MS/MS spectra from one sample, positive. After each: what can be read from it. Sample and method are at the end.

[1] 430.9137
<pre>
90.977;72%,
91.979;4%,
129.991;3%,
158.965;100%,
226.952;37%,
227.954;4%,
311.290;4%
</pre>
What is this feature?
Likely salt cluster ion: C6H6O12Na7+. Estimated probability 0.84. tR 11.5 min.

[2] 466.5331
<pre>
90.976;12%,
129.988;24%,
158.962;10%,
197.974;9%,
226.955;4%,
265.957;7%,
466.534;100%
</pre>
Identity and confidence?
Likely inorganic or metal-containing ion. Estimated probability 0.80. tR 11.6 min.

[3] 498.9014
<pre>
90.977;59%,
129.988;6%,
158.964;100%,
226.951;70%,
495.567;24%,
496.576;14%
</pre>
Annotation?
Likely salt cluster ion: C7H3O10F6Na6+. Estimated probability 0.96. tR 11.6 min.

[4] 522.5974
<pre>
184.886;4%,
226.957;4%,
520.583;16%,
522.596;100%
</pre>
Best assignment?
Best ion formula, uncertain: C36H76N+. tR 11.6 min.

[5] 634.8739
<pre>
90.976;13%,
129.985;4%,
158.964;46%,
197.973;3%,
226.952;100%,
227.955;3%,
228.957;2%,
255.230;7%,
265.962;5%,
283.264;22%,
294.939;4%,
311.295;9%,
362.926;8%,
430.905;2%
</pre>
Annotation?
Likely inorganic or metal-containing ion. Estimated probability 0.80. tR 11.7 min.

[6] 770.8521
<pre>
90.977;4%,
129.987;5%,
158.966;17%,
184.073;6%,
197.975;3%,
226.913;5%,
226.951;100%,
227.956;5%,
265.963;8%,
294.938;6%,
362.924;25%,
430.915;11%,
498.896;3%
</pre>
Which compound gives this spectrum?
Likely salt cluster ion: C11H7O18F6Na10+. This scan alone may not settle the call. Estimated probability 0.88. tR 11.7 min.

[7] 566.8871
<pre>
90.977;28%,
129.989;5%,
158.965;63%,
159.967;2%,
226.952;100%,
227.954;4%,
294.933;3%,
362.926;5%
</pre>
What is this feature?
Likely inorganic or metal-containing ion. Estimated probability 0.80. tR 11.8 min.

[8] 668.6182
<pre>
90.977;3%,
158.964;8%,
226.951;23%,
265.963;2%,
283.263;100% <C18H35O2+>,
284.267;21%,
297.280;3%,
309.281;3%,
311.294;96% <C20H39O2+>,
312.297;23%,
313.309;3%,
666.601;2%,
668.619;47% <C41H82NO5+ (precursor)>
</pre>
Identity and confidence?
Best ion formula, uncertain: C41H82NO5+. tR 11.8 min.

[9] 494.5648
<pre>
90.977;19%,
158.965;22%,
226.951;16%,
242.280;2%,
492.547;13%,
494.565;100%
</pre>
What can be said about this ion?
Likely inorganic or metal-containing ion. Estimated probability 0.80. tR 11.8 min.

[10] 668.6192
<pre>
90.978;2%,
158.965;6%,
226.951;18%,
265.962;6%,
283.264;93% <C18H35O2+>,
284.266;17%,
309.278;3%,
311.295;100% <C20H39O2+>,
312.299;23%,
313.299;2%,
666.611;3%,
666.799;2%,
668.618;53% <C41H82NO5+ (precursor)>
</pre>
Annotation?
Best ion formula, uncertain: C41H82NO5+. tR 11.8 min.

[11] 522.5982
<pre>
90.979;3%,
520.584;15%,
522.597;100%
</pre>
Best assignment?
Ion formula C36H76N+; adduct and structure open. tR 11.9 min.

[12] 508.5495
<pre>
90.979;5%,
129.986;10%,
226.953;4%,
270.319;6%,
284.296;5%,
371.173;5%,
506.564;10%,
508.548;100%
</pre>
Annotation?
Likely inorganic or metal-containing ion. Estimated probability 0.65. tR 12.0 min.

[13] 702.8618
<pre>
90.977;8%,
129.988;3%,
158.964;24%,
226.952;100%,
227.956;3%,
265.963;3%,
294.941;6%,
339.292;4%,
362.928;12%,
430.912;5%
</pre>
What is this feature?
Likely salt cluster ion: C7H14O21P2Na9+. This scan alone may not settle the call. Estimated probability 0.72. tR 12.0 min.

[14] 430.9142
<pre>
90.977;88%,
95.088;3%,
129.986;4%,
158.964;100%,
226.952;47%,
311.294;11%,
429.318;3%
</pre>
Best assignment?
Likely salt cluster ion: C6H6O12Na7+. Estimated probability 0.84. tR 12.0 min.

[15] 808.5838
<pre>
146.982;36%,
158.964;4%,
184.074;100%,
185.077;6%,
207.999;7%,
226.952;18%,
362.926;7%,
430.912;8%,
601.521;4% <C39H69O4+>,
603.535;8% <C39H71O4+>,
623.501;13% <C34H72O7P+>,
624.504;5%,
625.514;15%,
626.519;7%,
627.530;6%,
747.494;12%,
748.497;6%,
749.508;15%,
750.514;8%,
751.526;4%,
806.568;20%,
808.581;28% <C46H83NO8P+ (precursor)>
</pre>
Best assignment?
Likely the lipid PC 38:5 (C46H82NO8P, [M+H]+). This scan alone may not settle the call. Estimated probability 0.72. tR 12.2 min.

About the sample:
Species: Mus musculus
Instrument: impact
Preparation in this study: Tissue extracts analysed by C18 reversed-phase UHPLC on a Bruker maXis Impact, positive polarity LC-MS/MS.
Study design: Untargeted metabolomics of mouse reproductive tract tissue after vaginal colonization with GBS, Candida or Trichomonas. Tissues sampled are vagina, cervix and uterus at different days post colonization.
Method: C18 RP-UHPLC positive maXis Impact
Treatment: Candida colonization
Material: uterus
